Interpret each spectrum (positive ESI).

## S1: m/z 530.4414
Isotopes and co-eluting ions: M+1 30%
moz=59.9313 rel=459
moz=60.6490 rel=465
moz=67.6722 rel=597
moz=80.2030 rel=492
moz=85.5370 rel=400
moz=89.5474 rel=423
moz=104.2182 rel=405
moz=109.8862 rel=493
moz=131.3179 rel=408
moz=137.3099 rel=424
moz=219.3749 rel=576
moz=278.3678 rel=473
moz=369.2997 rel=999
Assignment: Ion formula probably C30H60NO6+. Some main peaks are unassigned, so the spectrum may be mixed. RT = 298 s Energy setting: 23.

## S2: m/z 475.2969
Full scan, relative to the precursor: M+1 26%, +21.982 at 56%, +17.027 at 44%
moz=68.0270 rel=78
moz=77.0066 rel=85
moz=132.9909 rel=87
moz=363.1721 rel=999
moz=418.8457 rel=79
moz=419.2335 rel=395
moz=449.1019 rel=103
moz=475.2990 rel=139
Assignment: Tentatively bis(2,4-ditert-butylphenyl) hydrogen phosphate, CC(C)(C)c1ccc(OP(=O)(O)Oc2ccc(C(C)(C)C)cc2C(C)(C)C)c(C(C)(C)C)c1 (C28H43O4P, [M+H]+). Likely class: Organic phosphoric acids and derivatives. A better scan would help confirm this. RT = 299 s Energy setting: 23.
Chance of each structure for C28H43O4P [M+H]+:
bis(2,4-ditert-butylphenyl) hydrogen phosphate, CC(C)(C)c1ccc(OP(=O)(O)Oc2ccc(C(C)(C)C)cc2C(C)(C)C)c(C(C)(C)C)c1: 0.54
not listed: 0.46
Fragment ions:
363.1721 C20H28O4P+
419.2335 C24H36O4P+ loss of C4H8
475.2990 precursor

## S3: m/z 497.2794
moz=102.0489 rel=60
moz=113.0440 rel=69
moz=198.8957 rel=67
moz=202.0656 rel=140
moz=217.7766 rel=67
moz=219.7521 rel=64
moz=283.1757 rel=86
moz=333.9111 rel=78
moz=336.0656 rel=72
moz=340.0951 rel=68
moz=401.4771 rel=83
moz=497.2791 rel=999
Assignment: Ion formula probably C28H43NaO4P+. This ion alone may not settle the call. The spectrum may be mixed. RT = 300 s Energy setting: 23.

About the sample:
Organism or sample type: Homo sapiens
MS platform: Thermo Orbitrap Exploris 240
Run details: time: 48 hours post infection; treatment: HCMV infection (TB40/E-GFP); material: cultured fibroblast cells; strain: HFF-hTERT fibroblasts; sample source: Primary human fibroblast cells (HFF)
Project: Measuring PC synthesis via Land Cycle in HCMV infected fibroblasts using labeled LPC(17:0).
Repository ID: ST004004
